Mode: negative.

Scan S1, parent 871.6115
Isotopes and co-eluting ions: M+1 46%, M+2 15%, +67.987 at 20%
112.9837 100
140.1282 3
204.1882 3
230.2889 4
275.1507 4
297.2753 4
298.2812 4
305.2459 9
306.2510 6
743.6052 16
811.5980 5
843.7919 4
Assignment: Ion formula C45H89N2NaO10P-; adduct and structure open. This ion alone may not settle the call. Some main peaks are unassigned, so the spectrum may be mixed. tR 11.4 min. Collision energy 25.

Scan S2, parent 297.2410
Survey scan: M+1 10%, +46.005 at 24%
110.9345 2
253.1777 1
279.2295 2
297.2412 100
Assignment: Ion formula probably C18H33O3-. This scan alone may not settle the call. tR 11.5 min. Collision energy 25.

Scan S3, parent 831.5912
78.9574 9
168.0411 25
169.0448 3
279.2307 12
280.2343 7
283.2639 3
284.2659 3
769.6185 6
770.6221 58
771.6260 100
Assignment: Ion formula probably C45H85NO10P-. What was isolated is the M+1 isotope of that ion. The spectrum may be mixed. tR 11.5 min. Collision energy 25.

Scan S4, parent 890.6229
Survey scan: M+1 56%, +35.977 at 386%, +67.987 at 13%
102.9553 8
221.1206 7
229.1946 8 C17H25-
279.2314 9 C18H31O2-
283.2415 41 C21H31-
327.2308 100 C22H31O2-
502.3592 7
520.3724 29 C27H55NO6P-
830.5988 71 C49H85NO7P-
Assignment: Tentatively the lipid PC O-42:7 (C50H88NO7P, [M+HCOO]-). tR 11.6 min. Collision energy 25.

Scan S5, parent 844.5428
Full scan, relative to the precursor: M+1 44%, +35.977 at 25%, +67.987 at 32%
168.0339 4
279.2324 8
285.2568 22 C21H33-
329.2462 100 C22H33O2-
446.3008 9 C23H45NO5P-
448.7745 4
464.3130 23 C30H42NO3-
471.8094 4
547.1340 4
776.5553 56
784.5805 5
Assignment: Tentatively the lipid PE O-42:9 (C47H78NO7P, [M+HCOO]-). tR 11.6 min. Collision energy 25.

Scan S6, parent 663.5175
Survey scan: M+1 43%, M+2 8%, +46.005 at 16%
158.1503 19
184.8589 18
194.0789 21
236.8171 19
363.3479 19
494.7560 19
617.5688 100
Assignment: Likely inorganic or metal-containing ion. tR 11.7 min. Collision energy 25.

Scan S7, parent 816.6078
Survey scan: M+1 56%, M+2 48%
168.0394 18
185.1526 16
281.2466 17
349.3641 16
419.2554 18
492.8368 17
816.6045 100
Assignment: Ion formula probably C45H87NO9P-. tR 11.7 min. Collision energy 25.

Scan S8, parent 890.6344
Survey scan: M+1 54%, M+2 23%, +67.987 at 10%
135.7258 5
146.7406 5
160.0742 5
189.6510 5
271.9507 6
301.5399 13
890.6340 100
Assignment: Ion formula probably C48H92NO11S-. This scan alone may not settle the call. tR 12.0 min. Collision energy 25.

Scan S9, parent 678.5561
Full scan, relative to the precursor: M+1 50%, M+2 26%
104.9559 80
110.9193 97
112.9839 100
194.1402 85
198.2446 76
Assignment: Likely inorganic or metal-containing ion. tR 12.0 min. Collision energy 25.

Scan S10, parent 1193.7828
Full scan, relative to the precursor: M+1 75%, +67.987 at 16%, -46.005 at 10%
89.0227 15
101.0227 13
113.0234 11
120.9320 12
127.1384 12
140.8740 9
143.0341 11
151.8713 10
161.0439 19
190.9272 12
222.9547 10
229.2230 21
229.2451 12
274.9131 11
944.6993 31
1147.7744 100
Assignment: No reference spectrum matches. Formula: undetermined. Neutral losses: CH2O2 to 1147.7744. tR 12.0 min. Collision energy 25.

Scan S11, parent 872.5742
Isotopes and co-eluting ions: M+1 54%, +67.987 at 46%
112.9839 24 C2H2NaO4-
217.0466 6
279.2312 52 C18H31O2-
283.2412 34 C21H31-
325.3086 16 C21H41O2-
327.2299 100 C22H31O2-
373.8740 6
419.1999 6
494.3579 23
517.1657 6
612.7203 6
744.8838 6
800.0569 7
804.5881 88
812.6132 27
Assignment: Tentatively the lipid PE O-42:6 (C47H84NO7P, [M-H+HCOONa]-). This ion alone may not settle the call. tR 12.1 min. Collision energy 25.

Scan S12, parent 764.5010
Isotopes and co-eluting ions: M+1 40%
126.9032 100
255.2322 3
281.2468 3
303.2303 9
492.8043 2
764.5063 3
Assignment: Ion formula probably C43H73NO8P-. What was isolated is the M+2 isotope of that ion. tR 12.1 min. Collision energy 25.

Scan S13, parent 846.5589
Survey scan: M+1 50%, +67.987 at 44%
259.2403 6 C19H31-
303.2307 100 C20H31O2-
474.3287 5 C23H50NNaO5P-
492.3435 16
778.5708 41 C45H81NO7P-
785.6393 3
786.6338 3
Assignment: Likely the lipid PE O-40:5 (C45H82NO7P, [M-H+HCOONa]-). This ion alone may not settle the call. tR 12.2 min. Collision energy 25.

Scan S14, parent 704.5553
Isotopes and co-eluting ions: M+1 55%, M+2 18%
75.0105 2
255.2311 100 C16H31O2-
377.7678 2
466.3226 6
704.5617 26 C39H79NO7P- (precursor)
Assignment: C39H79NO7P-; most likely C39H80NO7P as [M-H]-. No structure assigned. This scan alone may not settle the call. tR 12.4 min. Collision energy 25.

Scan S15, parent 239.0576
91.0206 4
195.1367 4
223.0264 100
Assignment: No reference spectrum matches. Formula candidates: C11H12ClN2O2- 0.69. The first would be C11H13ClN2O2 as [M-H]-. tR 12.4 min. Collision energy 25.

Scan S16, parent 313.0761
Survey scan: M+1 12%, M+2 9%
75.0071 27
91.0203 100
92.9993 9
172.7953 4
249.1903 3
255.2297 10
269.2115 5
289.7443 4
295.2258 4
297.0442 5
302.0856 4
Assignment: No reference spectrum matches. Formula candidates: C12H14FN4O3S- 0.27. tR 12.5 min. Collision energy 25.

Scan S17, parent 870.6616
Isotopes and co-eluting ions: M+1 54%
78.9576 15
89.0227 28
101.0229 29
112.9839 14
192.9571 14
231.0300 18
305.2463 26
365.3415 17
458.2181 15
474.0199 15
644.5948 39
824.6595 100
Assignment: Ion formula C49H92NO11-; adduct and structure open. tR 12.5 min. Collision energy 25.

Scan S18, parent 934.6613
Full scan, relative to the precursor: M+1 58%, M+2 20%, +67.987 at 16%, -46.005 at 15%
102.9943 2
103.8508 4
182.1545 2 C11H20NO-
237.1134 3 C16H15NO-•
246.7385 2
281.2467 10 C18H33O2-
335.2929 3 C22H39O2-
337.3113 7
393.1721 2
535.8884 2
560.1854 2
798.5987 14 C47H88ClO5P-•
811.1910 2
934.6617 100 C51H98ClNO9P- (precursor)
Assignment: Ion formula probably C51H98ClNO9P-. This ion alone may not settle the call. tR 12.8 min. Collision energy 25.

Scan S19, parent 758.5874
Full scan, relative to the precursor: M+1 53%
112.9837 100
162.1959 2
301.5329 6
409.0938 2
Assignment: Ion formula C44H81NNaO7-; adduct and structure open. This ion alone may not settle the call. Some main peaks are unassigned, so the spectrum may be mixed. tR 12.8 min. Collision energy 25.

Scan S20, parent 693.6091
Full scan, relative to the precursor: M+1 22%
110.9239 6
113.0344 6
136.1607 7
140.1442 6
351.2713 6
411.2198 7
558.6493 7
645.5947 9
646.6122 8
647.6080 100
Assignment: Likely inorganic or metal-containing ion. tR 12.9 min. Collision energy 25.

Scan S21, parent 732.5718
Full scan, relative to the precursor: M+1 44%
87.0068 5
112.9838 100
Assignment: Ion formula probably C42H79NNaO7-. This ion alone may not settle the call. Some main peaks are unassigned, so the spectrum may be mixed. tR 12.9 min. Collision energy 25.

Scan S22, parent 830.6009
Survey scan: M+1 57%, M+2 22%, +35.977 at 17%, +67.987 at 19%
132.9183 6
144.8809 9
279.2308 52 C18H31O2-
283.2374 38
327.2304 100 C22H31O2-
502.3642 10 C27H53NO5P-
520.3748 23
537.6331 7
770.5642 29
784.6475 12
830.6016 33 C47H86NNaO7P- (precursor)
Assignment: Likely the lipid PE O-42:4 (C47H88NO7P, [M+Na-2H]-). This ion alone may not settle the call. tR 13.0 min. Collision energy 25.

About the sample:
MS platform: Thermo Q Exactive Plus Orbitrap
Method: negative mode, reversed phase C18
Run type: pooled QC
This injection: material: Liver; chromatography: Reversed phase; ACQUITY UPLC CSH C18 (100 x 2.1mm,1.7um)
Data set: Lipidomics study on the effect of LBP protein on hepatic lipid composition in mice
